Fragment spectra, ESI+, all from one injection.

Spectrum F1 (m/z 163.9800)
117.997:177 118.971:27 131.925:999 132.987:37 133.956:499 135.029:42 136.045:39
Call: Likely inorganic or metal-containing ion. This scan alone may not settle the call. Elutes at 17.2 min.

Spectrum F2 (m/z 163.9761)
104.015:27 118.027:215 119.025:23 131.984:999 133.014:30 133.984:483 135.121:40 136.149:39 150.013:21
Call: Likely nickel adduct ion: NiC7H6O+. This scan alone may not settle the call. Elutes at 17.2 min.

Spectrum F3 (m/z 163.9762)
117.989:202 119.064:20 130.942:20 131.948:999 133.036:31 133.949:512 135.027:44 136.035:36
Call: Likely inorganic or metal-containing ion. This scan alone may not settle the call. Elutes at 17.9 min.

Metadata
Species: Homo sapiens
Instrument: LTQ Orbitrap Velos (Thermo Scientific)
Preparation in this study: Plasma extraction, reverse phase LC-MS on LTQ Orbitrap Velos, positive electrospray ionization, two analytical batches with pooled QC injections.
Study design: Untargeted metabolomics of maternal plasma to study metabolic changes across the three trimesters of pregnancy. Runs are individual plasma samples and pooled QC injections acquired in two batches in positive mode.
Material: maternal plasma
Project: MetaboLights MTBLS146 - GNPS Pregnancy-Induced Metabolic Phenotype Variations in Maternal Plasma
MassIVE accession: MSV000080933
